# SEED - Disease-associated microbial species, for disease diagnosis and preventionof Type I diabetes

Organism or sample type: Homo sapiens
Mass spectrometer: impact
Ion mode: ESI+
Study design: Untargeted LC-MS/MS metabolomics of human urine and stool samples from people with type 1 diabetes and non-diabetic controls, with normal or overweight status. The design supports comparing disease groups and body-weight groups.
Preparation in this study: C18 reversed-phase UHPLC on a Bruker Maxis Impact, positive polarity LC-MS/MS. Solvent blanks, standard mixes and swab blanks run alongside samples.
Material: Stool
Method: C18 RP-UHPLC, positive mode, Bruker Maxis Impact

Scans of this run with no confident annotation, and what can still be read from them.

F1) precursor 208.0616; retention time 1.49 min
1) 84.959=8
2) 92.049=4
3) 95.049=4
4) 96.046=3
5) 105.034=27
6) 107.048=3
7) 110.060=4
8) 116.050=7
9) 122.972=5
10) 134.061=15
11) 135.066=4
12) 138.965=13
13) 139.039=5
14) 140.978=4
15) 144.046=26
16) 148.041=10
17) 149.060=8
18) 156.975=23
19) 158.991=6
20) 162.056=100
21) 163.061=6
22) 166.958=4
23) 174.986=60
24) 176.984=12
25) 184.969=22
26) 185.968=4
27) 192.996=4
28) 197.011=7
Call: Probably not a sample metabolite as such: calcium adduct ion, CaC7H15NO2Na+.

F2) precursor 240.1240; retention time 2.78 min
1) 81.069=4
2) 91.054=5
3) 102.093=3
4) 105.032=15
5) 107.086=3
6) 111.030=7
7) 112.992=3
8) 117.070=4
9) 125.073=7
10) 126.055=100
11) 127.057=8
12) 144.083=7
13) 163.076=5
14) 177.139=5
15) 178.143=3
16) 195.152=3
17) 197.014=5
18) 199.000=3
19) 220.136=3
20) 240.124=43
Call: Tentative composition C12H18NO4+. This scan alone may not settle the call.

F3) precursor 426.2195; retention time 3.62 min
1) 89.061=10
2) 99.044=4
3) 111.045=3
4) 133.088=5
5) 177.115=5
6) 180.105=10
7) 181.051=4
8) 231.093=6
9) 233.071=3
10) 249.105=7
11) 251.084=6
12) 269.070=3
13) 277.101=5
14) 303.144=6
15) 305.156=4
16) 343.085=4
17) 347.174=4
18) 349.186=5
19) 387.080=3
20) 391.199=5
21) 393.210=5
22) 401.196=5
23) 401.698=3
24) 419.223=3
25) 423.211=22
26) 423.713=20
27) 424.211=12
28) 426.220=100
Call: Fragments with one fitting formula: 89.061 C4H9O2+. Commonly read as 89.061 (polyethylene glycol unit), though other structures fit.

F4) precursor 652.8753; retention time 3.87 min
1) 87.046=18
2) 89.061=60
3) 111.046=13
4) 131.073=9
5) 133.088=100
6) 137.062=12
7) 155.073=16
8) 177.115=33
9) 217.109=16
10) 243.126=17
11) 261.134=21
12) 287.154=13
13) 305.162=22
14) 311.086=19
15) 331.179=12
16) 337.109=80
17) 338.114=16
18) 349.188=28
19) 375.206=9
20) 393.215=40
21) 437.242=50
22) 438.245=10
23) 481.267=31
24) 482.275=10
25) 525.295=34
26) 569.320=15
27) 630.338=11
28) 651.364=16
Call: Fragments with one fitting formula: 89.061 C4H9O2+, 87.046 C4H7O2+. Commonly read as 89.061 (polyethylene glycol unit), though other structures fit.

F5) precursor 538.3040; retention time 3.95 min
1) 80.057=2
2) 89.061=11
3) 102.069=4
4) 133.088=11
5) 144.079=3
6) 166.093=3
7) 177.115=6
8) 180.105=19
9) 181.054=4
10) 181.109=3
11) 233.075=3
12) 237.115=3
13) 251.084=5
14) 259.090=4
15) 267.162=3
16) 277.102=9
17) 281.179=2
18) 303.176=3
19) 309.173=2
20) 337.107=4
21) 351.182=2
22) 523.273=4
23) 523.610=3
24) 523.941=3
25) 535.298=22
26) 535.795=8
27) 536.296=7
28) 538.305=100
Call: Fragments with one fitting formula: 89.061 C4H9O2+. Commonly read as 89.061 (polyethylene glycol unit), though other structures fit.

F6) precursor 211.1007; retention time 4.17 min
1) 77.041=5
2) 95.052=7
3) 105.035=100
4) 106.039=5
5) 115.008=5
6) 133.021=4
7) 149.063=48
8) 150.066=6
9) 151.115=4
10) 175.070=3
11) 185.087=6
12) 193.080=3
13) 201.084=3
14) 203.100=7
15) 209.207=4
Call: Tentative formulas, best first: C8H19O4S+ 0.10.

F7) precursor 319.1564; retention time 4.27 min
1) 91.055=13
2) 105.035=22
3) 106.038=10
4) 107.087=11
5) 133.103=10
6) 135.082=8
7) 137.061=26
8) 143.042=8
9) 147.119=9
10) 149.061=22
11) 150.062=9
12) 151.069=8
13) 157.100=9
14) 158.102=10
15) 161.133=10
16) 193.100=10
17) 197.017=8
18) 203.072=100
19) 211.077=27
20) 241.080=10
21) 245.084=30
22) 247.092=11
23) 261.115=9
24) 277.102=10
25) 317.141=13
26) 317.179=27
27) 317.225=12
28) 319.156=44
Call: Fragments with one fitting formula: 107.087 C8H11+.

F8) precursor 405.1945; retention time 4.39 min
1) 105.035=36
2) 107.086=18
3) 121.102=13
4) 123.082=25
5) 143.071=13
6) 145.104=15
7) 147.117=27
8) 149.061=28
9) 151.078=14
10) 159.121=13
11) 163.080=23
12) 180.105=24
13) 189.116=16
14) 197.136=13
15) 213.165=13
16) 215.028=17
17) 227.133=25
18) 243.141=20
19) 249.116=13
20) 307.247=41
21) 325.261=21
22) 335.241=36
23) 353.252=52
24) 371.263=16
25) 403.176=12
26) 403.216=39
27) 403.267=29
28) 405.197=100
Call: Mass differences fit C6H10O5 to 243.141. Fragments with one fitting formula: 123.082 C8H11O+, 121.102 C9H13+.

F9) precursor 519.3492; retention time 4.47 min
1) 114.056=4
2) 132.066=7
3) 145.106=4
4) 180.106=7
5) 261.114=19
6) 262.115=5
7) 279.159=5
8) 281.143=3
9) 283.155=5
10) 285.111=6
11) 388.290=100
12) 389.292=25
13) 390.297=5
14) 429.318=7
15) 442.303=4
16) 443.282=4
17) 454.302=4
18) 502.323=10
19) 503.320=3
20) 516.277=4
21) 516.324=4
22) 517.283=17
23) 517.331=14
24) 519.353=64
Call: Tentative formulas, best first: C26H51N2O6S+ 0.15.

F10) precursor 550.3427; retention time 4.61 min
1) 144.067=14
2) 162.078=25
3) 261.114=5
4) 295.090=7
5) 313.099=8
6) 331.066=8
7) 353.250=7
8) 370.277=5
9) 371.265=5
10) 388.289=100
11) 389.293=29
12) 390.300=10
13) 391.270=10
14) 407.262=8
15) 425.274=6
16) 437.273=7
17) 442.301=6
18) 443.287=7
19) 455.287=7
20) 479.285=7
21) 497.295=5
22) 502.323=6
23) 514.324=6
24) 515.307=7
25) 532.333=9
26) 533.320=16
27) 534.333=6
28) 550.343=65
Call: Mass differences fit NH3 to 533.320, C6H10O5 to 388.289. Tentative formulas, best first: C27H52NO8S+ 0.50; C36H44N3O2+ 0.18.

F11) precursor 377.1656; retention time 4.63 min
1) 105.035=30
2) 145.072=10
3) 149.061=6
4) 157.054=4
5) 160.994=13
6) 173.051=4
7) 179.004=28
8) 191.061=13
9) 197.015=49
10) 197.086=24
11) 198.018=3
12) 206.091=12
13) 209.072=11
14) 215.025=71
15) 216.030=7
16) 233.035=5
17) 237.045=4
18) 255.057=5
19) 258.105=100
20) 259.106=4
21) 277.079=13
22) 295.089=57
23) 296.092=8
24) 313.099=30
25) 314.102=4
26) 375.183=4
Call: Tentative formulas, best first: C18H25N4O3S+ 0.17.

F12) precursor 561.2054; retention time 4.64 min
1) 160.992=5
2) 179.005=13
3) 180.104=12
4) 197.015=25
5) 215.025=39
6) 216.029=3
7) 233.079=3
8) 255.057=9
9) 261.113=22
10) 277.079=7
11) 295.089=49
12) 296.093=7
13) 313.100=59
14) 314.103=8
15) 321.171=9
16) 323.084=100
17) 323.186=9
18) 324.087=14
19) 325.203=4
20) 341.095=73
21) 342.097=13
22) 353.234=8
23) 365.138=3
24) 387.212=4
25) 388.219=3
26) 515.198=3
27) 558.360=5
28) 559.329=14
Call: Tentative formulas, best first: C27H33N2O11+ 0.19.

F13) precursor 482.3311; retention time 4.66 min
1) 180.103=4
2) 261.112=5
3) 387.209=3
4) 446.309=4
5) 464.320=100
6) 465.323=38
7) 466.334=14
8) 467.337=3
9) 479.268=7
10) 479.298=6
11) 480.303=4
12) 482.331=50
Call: Mass differences fit H2O to 464.320. Tentative formulas, best first: C27H48NO4S+ 0.69; C30H44NO4+ 0.31. Top candidate: [M+H]+ of C27H47NO4S. If C27H48NO4S+: fragment formulas: 464.320 C27H46NO3S+, 446.309 C27H44NO2S+, 261.112 C15H17O4+.

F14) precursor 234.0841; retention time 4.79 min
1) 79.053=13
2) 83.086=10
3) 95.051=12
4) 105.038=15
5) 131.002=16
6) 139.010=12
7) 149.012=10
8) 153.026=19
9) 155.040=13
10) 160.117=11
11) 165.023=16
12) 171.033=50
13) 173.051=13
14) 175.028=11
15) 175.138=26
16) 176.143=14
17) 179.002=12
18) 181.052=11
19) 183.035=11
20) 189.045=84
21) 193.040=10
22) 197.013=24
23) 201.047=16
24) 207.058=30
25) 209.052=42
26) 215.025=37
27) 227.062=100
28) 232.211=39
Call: Fragments with one fitting formula: 95.051 C6H7O+, 83.086 C6H11+.

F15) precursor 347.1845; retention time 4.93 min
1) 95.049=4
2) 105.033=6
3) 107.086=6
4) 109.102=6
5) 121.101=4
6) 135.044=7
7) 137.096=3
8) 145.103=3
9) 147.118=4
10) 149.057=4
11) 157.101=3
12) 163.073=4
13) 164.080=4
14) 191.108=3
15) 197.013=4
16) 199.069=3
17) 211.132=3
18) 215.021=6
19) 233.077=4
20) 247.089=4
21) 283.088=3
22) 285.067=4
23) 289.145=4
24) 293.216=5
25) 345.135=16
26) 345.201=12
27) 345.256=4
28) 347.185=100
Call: Fragments with one fitting formula: 109.102 C8H13+, 107.086 C8H11+.

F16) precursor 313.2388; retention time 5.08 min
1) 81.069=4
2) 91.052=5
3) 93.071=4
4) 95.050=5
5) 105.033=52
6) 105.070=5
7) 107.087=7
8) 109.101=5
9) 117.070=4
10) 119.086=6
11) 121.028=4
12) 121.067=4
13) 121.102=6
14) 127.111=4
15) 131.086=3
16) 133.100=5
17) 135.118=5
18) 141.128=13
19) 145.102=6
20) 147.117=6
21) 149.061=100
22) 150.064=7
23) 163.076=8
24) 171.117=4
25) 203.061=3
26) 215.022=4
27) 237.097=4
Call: Ion formula C18H33O4+; adduct and structure open. This scan alone may not settle the call.

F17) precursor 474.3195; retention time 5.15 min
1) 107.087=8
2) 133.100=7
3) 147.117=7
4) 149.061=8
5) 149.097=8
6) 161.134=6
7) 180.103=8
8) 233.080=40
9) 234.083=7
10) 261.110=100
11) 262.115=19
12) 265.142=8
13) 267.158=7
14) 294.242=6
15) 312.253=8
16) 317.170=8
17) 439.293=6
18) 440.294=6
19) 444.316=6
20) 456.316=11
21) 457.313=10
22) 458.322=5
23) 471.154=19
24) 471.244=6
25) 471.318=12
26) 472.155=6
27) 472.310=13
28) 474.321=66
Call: Fragments with one fitting formula: 107.087 C8H11+. Tentative formulas, best first: C28H44NO5+ 0.22.

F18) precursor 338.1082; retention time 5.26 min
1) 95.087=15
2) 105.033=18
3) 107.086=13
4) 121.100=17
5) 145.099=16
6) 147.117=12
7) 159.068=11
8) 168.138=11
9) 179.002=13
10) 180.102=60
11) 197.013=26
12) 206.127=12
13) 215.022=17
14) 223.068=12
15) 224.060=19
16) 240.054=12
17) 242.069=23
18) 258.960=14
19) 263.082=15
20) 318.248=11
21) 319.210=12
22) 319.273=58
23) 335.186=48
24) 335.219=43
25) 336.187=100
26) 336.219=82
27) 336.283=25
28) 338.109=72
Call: Fragments with one fitting formula: 107.086 C8H11+, 95.087 C7H11+.

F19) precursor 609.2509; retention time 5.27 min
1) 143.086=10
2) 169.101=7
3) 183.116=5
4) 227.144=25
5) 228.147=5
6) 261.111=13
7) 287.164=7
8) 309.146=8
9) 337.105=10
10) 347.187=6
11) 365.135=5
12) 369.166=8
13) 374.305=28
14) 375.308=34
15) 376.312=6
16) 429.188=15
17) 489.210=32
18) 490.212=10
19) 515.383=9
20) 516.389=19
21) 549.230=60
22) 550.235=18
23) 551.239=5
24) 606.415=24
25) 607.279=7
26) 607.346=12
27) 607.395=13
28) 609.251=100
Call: Mass differences fit C2H4O2 to 549.230, C6H12O6 to 429.188. Tentative composition C28H42NaO13+.
